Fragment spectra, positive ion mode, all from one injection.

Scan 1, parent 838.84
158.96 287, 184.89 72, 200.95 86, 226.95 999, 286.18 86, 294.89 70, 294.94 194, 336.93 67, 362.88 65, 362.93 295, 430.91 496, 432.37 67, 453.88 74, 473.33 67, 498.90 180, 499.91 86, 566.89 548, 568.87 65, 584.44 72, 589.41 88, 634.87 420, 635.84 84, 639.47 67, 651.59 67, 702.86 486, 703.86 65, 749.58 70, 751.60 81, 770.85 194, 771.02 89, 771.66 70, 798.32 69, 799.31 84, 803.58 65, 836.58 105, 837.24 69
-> Probably not a sample metabolite as such: salt cluster ion, C12H8O20F6Na11+. Observed at 547 s.

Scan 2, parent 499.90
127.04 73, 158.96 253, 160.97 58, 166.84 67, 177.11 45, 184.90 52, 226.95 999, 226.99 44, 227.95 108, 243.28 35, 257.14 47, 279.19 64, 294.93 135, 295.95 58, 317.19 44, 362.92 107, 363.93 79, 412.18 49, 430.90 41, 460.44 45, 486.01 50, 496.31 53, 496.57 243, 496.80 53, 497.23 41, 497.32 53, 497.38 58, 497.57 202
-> Reads as inorganic or metal-containing ion. Observed at 565 s.

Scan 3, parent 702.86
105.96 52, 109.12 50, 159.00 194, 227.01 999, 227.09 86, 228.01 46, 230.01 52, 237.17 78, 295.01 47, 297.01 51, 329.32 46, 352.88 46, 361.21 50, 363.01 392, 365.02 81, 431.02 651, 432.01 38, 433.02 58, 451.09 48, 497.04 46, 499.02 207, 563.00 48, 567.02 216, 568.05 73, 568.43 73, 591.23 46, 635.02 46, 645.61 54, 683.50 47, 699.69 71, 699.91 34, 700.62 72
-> Probably not a sample metabolite as such: salt cluster ion, C10H6O16F6Na9+. This scan alone may not settle the call. Observed at 570 s.

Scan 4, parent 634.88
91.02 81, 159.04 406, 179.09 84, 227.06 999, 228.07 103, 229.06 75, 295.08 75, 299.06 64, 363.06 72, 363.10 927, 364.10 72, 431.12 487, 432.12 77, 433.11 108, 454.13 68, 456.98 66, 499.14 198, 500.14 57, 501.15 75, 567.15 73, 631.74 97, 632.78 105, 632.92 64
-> Reads as inorganic or metal-containing ion. This scan alone may not settle the call. Observed at 577 s.

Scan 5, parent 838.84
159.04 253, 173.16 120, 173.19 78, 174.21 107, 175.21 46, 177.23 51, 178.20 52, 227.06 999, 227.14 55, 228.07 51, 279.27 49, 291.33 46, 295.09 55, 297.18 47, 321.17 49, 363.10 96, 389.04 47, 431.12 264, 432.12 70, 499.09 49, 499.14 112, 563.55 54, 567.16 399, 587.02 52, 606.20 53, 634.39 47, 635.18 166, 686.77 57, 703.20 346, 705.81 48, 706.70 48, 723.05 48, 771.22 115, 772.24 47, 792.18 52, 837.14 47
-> Probably not a sample metabolite as such: salt cluster ion, C12H8O20F6Na11+. This scan alone may not settle the call. Observed at 579 s.

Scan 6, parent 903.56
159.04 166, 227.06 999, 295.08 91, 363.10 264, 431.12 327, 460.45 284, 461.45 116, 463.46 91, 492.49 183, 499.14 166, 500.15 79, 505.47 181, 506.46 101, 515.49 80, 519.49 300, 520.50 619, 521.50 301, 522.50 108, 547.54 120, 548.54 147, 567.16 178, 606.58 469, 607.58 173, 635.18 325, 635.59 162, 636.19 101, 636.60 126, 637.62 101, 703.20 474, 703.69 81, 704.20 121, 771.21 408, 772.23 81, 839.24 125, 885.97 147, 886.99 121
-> Best ion formula, uncertain: C55H75N4O7+. This scan alone may not settle the call. Observed at 586 s.

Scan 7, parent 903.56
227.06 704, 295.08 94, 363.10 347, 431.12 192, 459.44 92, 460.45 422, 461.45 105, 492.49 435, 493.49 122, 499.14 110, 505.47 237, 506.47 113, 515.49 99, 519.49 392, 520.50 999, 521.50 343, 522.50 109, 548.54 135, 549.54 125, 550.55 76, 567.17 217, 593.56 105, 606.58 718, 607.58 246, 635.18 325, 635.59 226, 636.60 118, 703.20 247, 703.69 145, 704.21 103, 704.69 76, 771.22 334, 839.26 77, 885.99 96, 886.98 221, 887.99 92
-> Ion C55H75N4O7+, likely [M+H]+ of C55H74N4O7; structure open. Likely class: Tetrapyrroles and derivatives. This scan alone may not settle the call. Observed at 587 s.
Chance of each structure for C55H74N4O7 [M+H]+: C=Cc1c(C)c2cc3nc(c4c5nc(cc6[nH]c(cc1[nH]2)c(C)c6CC)C(C)=C5C(=O)OC4(O)C(=O)OC)C(CCC(=O)OCC=C(C)CCCC(C)CCCC(C)CCCC(C)C)C3C, p=0.09 | CCC1=C(C)C2=NC1=CC1=C(C)C3=C(O)C(O)(C(=O)OC)C(=C4NC(=CC5=NC(=C2)C(C(C)=O)=C5C)C(C)C4CCC(=O)OCC=C(C)CCCC(C)CCCC(C)CCCC(C)C)C3=N1, p=0.03 | none of these, p=0.88

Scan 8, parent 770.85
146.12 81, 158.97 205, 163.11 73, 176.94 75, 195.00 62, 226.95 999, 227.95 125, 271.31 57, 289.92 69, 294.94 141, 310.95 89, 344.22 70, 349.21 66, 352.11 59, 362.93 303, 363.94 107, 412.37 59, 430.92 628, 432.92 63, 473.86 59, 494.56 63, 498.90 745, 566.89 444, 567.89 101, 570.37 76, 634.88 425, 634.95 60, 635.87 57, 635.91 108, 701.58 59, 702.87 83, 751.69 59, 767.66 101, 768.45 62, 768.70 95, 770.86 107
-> Probably not a sample metabolite as such: salt cluster ion, C11H7O18F6Na10+. Observed at 602 s.

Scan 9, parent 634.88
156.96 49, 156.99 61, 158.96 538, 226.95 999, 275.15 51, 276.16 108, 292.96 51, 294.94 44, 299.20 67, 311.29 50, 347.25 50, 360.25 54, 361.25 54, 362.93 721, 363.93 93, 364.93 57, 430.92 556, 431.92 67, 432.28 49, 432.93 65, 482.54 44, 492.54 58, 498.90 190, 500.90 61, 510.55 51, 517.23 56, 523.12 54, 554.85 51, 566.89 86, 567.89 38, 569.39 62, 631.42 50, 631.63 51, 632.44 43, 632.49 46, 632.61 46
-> Reads as inorganic or metal-containing ion. Observed at 607 s.

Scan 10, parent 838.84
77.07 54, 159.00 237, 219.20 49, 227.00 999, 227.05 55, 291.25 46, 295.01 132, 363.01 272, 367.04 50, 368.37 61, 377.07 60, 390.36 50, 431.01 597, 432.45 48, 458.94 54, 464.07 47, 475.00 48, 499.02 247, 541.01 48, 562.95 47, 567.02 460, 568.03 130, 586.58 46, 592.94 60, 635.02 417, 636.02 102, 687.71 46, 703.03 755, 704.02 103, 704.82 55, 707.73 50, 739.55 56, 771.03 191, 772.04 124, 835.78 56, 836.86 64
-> Probably not a sample metabolite as such: salt cluster ion, C12H8O20F6Na11+. This scan alone may not settle the call. Observed at 611 s.

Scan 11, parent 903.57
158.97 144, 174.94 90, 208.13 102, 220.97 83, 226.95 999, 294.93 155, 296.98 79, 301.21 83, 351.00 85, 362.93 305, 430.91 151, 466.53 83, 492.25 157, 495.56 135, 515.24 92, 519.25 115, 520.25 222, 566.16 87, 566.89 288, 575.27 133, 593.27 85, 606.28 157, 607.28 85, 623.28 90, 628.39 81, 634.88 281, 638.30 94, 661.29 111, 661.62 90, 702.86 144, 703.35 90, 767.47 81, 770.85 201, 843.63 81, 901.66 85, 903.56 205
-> Best ion formula, uncertain: C55H75N4O7+. The call may need more than this one scan. Observed at 615 s.

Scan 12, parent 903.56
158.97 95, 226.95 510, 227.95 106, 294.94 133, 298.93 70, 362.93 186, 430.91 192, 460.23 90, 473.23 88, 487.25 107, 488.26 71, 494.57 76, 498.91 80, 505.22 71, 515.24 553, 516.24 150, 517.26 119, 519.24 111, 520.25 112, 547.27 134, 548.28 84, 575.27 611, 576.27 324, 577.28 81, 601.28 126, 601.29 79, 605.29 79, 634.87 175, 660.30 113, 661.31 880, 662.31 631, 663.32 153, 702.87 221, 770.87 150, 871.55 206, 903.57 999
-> [M+H]+ of C55H74N4O7; a weak lead is C=Cc1c(C)c2cc3nc(c4c5nc(cc6[nH]c(cc1[nH]2)c(C)c6CC)C(C)=C5C(=O)OC4(O)C(=O)OC)C(CCC(=O)OCC=C(C)CCCC(C)CCCC(C)CCCC(C)C)C3C or something close to it. This scan alone may not settle the call. Observed at 619 s.
Chance of each structure for C55H74N4O7 [M+H]+: C=Cc1c(C)c2cc3nc(c4c5nc(cc6[nH]c(cc1[nH]2)c(C)c6CC)C(C)=C5C(=O)OC4(O)C(=O)OC)C(CCC(=O)OCC=C(C)CCCC(C)CCCC(C)CCCC(C)C)C3C, p=0.55 | none of these, p=0.45

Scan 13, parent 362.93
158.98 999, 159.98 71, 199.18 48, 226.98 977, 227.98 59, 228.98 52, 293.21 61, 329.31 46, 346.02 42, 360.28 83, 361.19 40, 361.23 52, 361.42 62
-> Reads as inorganic or metal-containing ion. Observed at 620 s.

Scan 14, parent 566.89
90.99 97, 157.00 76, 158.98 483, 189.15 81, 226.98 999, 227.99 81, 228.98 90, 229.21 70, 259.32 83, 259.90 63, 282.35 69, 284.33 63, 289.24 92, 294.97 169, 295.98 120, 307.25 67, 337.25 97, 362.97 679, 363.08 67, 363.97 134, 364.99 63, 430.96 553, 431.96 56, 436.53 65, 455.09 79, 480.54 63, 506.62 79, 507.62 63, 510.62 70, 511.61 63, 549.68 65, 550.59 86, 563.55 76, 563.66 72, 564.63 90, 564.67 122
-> Reads as inorganic or metal-containing ion. This scan alone may not settle the call. Observed at 620 s.

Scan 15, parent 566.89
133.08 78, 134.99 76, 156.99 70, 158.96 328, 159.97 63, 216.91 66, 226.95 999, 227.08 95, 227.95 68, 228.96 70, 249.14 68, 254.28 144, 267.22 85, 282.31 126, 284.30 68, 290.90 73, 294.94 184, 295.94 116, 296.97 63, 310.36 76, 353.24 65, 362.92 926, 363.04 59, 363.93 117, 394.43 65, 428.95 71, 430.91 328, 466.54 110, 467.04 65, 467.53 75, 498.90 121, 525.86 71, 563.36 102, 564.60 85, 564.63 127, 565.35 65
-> Reads as inorganic or metal-containing ion. This scan alone may not settle the call. Observed at 625 s.

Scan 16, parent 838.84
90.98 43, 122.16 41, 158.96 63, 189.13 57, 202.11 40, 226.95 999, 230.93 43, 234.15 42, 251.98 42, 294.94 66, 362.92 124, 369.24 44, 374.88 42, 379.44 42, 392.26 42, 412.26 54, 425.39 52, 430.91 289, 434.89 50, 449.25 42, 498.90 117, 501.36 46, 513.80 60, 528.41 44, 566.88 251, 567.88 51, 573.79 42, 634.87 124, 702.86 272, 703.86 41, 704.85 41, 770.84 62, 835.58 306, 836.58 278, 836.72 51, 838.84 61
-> Probably not a sample metabolite as such: salt cluster ion, C12H8O20F6Na11+. Observed at 625 s.

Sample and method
Sample origin: Cyanobacteria
Mass spectrometer: maXis
Preparation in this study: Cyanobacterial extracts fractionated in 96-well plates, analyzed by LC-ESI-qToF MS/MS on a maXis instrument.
Method: LC-ESI-qToF MS/MS, maXis
Study: Cyanobacteria
